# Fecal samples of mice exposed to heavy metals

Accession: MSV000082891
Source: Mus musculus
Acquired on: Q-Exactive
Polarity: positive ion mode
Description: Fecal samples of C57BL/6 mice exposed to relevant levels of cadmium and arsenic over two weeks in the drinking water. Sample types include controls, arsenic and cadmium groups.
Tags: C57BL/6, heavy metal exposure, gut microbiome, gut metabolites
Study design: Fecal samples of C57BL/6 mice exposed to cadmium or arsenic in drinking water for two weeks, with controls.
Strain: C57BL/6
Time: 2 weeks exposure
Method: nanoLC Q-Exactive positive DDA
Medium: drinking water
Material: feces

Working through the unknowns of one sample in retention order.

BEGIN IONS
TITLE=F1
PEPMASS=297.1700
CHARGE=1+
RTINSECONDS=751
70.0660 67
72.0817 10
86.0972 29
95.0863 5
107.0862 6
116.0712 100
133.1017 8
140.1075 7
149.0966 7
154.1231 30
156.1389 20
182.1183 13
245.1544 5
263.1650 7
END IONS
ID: Fragments with one fitting formula: 133.1017 C10H13+, 116.0712 C5H10NO2+, 107.0862 C8H11+, 95.0863 C7H11+, 86.0972 C5H12N+, 72.0817 C4H10N+, 70.0660 C4H8N+. Possible markers: 86.0972 (leucine or isoleucine immonium), 70.0660 (proline immonium).

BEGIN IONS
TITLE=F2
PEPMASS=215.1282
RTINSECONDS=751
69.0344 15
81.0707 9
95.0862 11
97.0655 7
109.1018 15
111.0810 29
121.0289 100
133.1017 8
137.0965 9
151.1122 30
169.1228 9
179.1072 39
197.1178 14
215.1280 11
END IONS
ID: Likely formula C11H18O4 ([M+H]+, ion C11H19O4+).
Peaks:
  215.1280 precursor
  197.1178 C11H17O3+
  179.1072 C11H15O2+
  169.1228 C10H17O2+
  151.1122 C10H15O+
  137.0965 C9H13O+
  133.1017 C10H13+
  111.0810 C7H11O+
  109.1018 C8H13+
  97.0655 C6H9O+
  95.0862 C7H11+
  81.0707 C6H9+
  69.0344 C4H5O+

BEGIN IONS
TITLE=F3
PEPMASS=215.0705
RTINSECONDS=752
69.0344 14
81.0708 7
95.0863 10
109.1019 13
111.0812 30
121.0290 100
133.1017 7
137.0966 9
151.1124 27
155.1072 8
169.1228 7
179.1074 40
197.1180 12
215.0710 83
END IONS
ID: Likely formula C13H10O3 ([M+H]+, ion C13H11O3+).

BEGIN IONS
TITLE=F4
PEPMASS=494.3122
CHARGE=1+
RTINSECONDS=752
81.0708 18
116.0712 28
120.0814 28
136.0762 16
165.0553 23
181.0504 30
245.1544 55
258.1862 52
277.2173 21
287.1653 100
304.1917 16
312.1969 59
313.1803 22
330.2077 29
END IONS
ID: Likely formula C27H43NO7 ([M+H]+, ion C27H44NO7+).
Peaks:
  330.2077 C20H28NO3+
  304.1917 C18H26NO3+
  287.1653 C18H23O3+
  277.2173 C18H29O2+
  258.1862 C17H24NO+
  245.1544 C16H21O2+
  181.0504 C9H9O4+
  165.0553 C9H9O3+
  136.0762 C8H10NO+
  120.0814 C8H10N+
  116.0712 C5H10NO2+
  81.0708 C6H9+

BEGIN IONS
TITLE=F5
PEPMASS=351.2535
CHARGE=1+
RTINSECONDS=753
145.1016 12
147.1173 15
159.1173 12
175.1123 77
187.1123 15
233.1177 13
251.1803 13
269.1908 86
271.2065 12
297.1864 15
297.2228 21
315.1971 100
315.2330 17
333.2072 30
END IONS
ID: Likely formula C21H34O4 ([M+H]+, ion C21H35O4+).
Peaks:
  315.2330 C21H31O2+
  297.2228 C21H29O+
  271.2065 C19H27O+
  269.1908 C19H25O+
  251.1803 C19H23+
  187.1123 C13H15O+
  175.1123 C12H15O+
  159.1173 C12H15+
  147.1173 C11H15+
  145.1016 C11H13+
Candidates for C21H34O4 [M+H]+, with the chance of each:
  0.06 Tetrahydrocorticosterone, CC12CC(O)C3C(CCC4CC(O)CCC43C)C1CCC2C(=O)CO
  0.06 Pregnanetriolone, CC(O)C1(O)CCC2C3CCC4CC(O)CCC4(C)C3C(=O)CC21C
  0.88 something else

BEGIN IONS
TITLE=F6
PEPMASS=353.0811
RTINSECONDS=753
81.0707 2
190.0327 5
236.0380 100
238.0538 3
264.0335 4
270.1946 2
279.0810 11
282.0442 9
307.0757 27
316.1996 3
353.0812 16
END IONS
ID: Likely formula C15H16N2O6S ([M+H]+, ion C15H17N2O6S+).
Peaks:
  353.0812 precursor
  307.0757 C14H15N2O4S+
  282.0442 C12H12NO5S+
  279.0810 C13H15N2O3S+
  236.0380 C11H10NO3S+
  190.0327 C10H8NOS+

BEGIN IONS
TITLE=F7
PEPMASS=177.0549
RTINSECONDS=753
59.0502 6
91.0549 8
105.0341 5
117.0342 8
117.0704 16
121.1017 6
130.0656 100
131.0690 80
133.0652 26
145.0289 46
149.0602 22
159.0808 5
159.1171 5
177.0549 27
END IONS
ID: Tentative composition C10H9O3+.

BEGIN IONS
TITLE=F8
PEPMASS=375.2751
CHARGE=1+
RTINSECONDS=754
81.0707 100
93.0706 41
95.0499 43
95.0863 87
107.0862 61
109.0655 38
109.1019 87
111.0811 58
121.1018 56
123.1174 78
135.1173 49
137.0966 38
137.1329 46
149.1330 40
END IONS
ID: Likely formula C20H38O6 ([M+H]+, ion C20H39O6+).
Peaks:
  149.1330 C11H17+
  137.1329 C10H17+
  137.0966 C9H13O+
  135.1173 C10H15+
  123.1174 C9H15+
  121.1018 C9H13+
  111.0811 C7H11O+
  109.1019 C8H13+
  109.0655 C7H9O+
  107.0862 C8H11+
  95.0863 C7H11+
  95.0499 C6H7O+
  93.0706 C7H9+
  81.0707 C6H9+

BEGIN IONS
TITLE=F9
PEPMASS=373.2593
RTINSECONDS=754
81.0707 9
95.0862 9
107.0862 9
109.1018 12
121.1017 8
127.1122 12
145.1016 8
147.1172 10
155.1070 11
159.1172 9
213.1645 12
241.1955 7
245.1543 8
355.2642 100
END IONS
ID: Tentative composition C20H37O6+. This scan alone may not settle the call. Much of the strong signal is not assigned to this ion.

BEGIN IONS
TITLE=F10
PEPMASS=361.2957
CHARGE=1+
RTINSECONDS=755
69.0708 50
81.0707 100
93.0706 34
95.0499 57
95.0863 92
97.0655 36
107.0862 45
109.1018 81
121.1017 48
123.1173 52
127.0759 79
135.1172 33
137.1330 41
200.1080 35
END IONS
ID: Fragments with one fitting formula: 137.1330 C10H17+, 135.1172 C10H15+, 123.1173 C9H15+, 121.1017 C9H13+, 109.1018 C8H13+, 107.0862 C8H11+, 97.0655 C6H9O+, 95.0863 C7H11+, 95.0499 C6H7O+, 93.0706 C7H9+, 81.0707 C6H9+, 69.0708 C5H9+.

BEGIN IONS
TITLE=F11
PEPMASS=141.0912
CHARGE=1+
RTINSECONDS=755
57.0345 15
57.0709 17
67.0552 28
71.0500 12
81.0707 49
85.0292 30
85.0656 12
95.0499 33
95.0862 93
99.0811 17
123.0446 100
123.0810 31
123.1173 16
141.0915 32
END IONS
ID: The ion is C8H13O2+.
Peaks:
  141.0915 precursor
  123.0810 C8H11O+
  99.0811 C6H11O+
  95.0862 C7H11+
  95.0499 C6H7O+
  85.0656 C5H9O+
  85.0292 C4H5O2+
  81.0707 C6H9+
  71.0500 C4H7O+
  67.0552 C5H7+
  57.0709 C4H9+
  57.0345 C3H5O+
Candidates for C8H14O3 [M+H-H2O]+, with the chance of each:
  0.10 4-keto-n-caprylic acid, CCCCC(=O)CCC(=O)O
  0.90 something else

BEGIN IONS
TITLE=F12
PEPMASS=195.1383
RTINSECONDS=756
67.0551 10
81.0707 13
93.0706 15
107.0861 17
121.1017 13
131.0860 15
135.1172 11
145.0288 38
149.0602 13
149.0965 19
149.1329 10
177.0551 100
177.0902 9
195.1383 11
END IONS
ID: The ion is C12H19O2+. Much of the strong signal is not assigned to this ion.

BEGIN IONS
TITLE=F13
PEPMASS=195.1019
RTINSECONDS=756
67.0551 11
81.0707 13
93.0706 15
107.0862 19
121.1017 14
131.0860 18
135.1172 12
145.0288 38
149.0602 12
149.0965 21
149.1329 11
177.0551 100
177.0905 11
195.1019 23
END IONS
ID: Likely formula C11H14O3 ([M+H]+, ion C11H15O3+).

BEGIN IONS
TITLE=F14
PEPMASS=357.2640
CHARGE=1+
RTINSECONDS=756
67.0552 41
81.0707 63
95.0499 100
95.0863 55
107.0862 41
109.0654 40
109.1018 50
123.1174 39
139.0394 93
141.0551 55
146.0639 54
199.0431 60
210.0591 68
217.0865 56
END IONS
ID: Likely formula C20H36O5 ([M+H]+, ion C20H37O5+).
Peaks:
  141.0551 C7H9O3+
  139.0394 C7H7O3+
  123.1174 C9H15+
  109.1018 C8H13+
  109.0654 C7H9O+
  107.0862 C8H11+
  95.0863 C7H11+
  95.0499 C6H7O+
  81.0707 C6H9+
  67.0552 C5H7+

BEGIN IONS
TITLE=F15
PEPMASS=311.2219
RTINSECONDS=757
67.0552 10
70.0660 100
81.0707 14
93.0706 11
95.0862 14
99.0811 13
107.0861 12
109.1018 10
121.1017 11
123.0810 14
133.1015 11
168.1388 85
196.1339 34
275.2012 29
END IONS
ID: Mass differences fit 2 H2O to 275.2012. Fragments with one fitting formula: 133.1015 C10H13+, 121.1017 C9H13+, 109.1018 C8H13+, 107.0861 C8H11+, 99.0811 C6H11O+, 95.0862 C7H11+, 93.0706 C7H9+, 81.0707 C6H9+, 70.0660 C4H8N+, 67.0552 C5H7+. Possible markers: 70.0660 (proline immonium).

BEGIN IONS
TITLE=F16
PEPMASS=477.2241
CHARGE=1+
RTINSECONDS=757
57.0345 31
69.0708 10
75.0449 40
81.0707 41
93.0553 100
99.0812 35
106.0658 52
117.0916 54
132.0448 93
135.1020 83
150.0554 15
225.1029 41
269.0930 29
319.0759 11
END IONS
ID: Likely formula C24H32N2O8 ([M+H]+, ion C24H33N2O8+).
Peaks:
  269.0930 C15H13N2O3+
  225.1029 C14H13N2O+
  150.0554 C8H8NO2+
  135.1020 C6H15O3+
  132.0448 C8H6NO+
  117.0916 C6H13O2+
  106.0658 C7H8N+
  99.0812 C6H11O+
  93.0553 C3H9O3+
  81.0707 C6H9+
  75.0449 C3H7O2+
  69.0708 C5H9+
  57.0345 C3H5O+

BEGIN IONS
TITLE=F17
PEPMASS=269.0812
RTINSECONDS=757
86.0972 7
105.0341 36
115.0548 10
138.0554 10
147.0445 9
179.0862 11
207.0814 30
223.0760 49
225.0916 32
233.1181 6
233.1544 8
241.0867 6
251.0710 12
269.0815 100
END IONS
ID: Candidate ion formulas, none certain: C8H17N2O6S+ (66% of fragment height). Mass differences fit H2O to 251.0710, CO to 241.0867, CO2 to 225.0916, CH2O2 to 223.0760. Fragments with one fitting formula: 115.0548 C9H7+, 86.0972 C5H12N+.

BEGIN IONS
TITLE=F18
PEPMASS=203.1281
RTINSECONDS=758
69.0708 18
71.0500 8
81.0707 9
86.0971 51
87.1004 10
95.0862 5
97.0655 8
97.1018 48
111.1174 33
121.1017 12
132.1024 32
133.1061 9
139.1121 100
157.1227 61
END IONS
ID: Mass differences fit CH2O2 to 157.1227, CH2O2 + H2O to 139.1121. Fragments with one fitting formula: 111.1174 C8H15+, 97.1018 C7H13+, 97.0655 C6H9O+, 95.0862 C7H11+, 86.0971 C5H12N+, 81.0707 C6H9+, 71.0500 C4H7O+, 69.0708 C5H9+. Possible markers: 86.0971 (leucine or isoleucine immonium).

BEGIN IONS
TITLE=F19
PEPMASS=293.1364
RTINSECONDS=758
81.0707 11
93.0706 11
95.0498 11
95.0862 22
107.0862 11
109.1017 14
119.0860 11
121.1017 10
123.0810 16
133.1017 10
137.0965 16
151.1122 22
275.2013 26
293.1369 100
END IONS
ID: Likely formula C14H22O5 ([M+Na]+, ion C14H22NaO5+).
Peaks:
  293.1369 precursor
  151.1122 C10H15O+
  137.0965 C9H13O+
  133.1017 C10H13+
  123.0810 C8H11O+
  121.1017 C9H13+
  119.0860 C9H11+
  109.1017 C8H13+
  107.0862 C8H11+
  95.0862 C7H11+
  95.0498 C6H7O+
  93.0706 C7H9+
  81.0707 C6H9+

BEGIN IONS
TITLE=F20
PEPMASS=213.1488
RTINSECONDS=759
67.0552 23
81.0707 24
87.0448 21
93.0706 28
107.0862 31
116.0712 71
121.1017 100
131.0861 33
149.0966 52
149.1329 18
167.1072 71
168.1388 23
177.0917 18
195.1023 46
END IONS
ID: Mass differences fit C2H6O to 167.1072, CH2O2 + H2O to 149.1329. Fragments with one fitting formula: 149.1329 C11H17+, 121.1017 C9H13+, 107.0862 C8H11+, 93.0706 C7H9+, 87.0448 C4H7O2+, 81.0707 C6H9+, 67.0552 C5H7+.

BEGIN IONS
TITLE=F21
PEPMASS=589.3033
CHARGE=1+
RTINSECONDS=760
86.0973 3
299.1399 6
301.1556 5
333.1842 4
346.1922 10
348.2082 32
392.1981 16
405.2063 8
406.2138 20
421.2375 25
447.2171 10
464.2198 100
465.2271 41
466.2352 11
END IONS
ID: Likely formula C33H40N4O6 ([M+H]+, ion C33H41N4O6+).
Peaks:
  466.2352 C26H32N3O5+
  465.2271 C26H31N3O5+•
  464.2198 C26H30N3O5+
  421.2375 C22H33N2O6+
  406.2138 C24H28N3O3+
  392.1981 C23H26N3O3+
  348.2082 C22H26N3O+
  346.1922 C22H24N3O+
  301.1556 C17H21N2O3+
  299.1399 C17H19N2O3+
Candidates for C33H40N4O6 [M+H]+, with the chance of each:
  0.13 CC=C1C(=CC2=NC(=Cc3[nH]c(CC4NC(=O)C(CC)=C4C)c(C)c3CCC(=O)O)C(CCC(=O)O)=C2C)NC(=O)C1C (in silico)
  0.87 something else

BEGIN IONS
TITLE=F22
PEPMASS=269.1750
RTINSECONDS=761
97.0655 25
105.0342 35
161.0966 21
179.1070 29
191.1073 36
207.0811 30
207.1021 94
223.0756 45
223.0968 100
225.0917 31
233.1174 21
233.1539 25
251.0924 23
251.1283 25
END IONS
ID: Likely formula C15H24O4 ([M+H]+, ion C15H25O4+).
Peaks:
  233.1539 C15H21O2+
  207.1021 C12H15O3+
  191.1073 C12H15O2+
  179.1070 C11H15O2+
  105.0342 C7H5O+
  97.0655 C6H9O+

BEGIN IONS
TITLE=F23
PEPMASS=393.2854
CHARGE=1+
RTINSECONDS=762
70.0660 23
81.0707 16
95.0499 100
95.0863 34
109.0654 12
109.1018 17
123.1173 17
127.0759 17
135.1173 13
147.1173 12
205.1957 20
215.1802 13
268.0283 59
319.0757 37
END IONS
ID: Fragments with one fitting formula: 147.1173 C11H15+, 135.1173 C10H15+, 123.1173 C9H15+, 109.1018 C8H13+, 109.0654 C7H9O+, 95.0863 C7H11+, 95.0499 C6H7O+, 81.0707 C6H9+, 70.0660 C4H8N+. Possible markers: 70.0660 (proline immonium).

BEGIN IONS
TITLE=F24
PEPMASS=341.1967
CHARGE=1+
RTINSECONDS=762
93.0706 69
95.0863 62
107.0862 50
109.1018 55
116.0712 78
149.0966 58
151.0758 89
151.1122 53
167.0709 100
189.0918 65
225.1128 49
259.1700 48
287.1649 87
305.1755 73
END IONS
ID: Mass differences fit 2 H2O to 305.1755, 3 H2O to 287.1649. Fragments with one fitting formula: 116.0712 C5H10NO2+, 109.1018 C8H13+, 107.0862 C8H11+, 95.0863 C7H11+, 93.0706 C7H9+.

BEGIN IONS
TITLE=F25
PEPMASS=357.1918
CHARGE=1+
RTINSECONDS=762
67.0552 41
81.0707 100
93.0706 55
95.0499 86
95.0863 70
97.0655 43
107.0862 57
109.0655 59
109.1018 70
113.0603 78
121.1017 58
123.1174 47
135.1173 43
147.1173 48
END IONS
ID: Tentative composition C18H29O7+. The call may need more than this one scan.
Peaks:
  147.1173 C11H15+
  135.1173 C10H15+
  123.1174 C9H15+
  121.1017 C9H13+
  113.0603 C6H9O2+
  109.1018 C8H13+
  109.0655 C7H9O+
  107.0862 C8H11+
  97.0655 C6H9O+
  95.0863 C7H11+
  95.0499 C6H7O+
  93.0706 C7H9+
  81.0707 C6H9+
  67.0552 C5H7+

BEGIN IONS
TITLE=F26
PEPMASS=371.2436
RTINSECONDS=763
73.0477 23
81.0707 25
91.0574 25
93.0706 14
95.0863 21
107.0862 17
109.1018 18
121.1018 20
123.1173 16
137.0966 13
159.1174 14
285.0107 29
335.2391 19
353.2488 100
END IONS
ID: Tentative composition C20H35O6+. This ion alone may not settle the call.
Peaks:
  159.1174 C12H15+
  137.0966 C9H13O+
  123.1173 C9H15+
  121.1018 C9H13+
  109.1018 C8H13+
  107.0862 C8H11+
  95.0863 C7H11+
  93.0706 C7H9+
  81.0707 C6H9+

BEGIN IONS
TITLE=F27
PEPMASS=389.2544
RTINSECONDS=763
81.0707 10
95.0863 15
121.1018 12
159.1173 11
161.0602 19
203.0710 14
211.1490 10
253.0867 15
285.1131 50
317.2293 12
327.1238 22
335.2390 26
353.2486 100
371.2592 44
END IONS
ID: Fragments with one fitting formula: 159.1173 C12H15+, 121.1018 C9H13+, 95.0863 C7H11+, 81.0707 C6H9+.

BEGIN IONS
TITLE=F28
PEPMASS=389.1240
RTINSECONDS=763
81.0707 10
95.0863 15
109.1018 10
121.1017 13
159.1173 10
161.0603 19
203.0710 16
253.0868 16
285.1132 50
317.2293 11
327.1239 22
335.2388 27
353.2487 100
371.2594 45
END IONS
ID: Likely formula C20H20O8 ([M+H]+, ion C20H21O8+). Much of the strong signal is not assigned to this ion.

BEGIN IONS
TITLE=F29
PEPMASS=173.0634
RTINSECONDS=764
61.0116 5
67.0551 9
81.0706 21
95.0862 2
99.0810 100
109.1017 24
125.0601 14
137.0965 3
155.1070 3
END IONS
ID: Tentative composition C8H13O2S+.
Peaks:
  125.0601 C7H9O2+
  109.1017 C8H13+
  99.0810 C6H11O+
  81.0706 C6H9+
  67.0551 C5H7+
  61.0116 C2H5S+
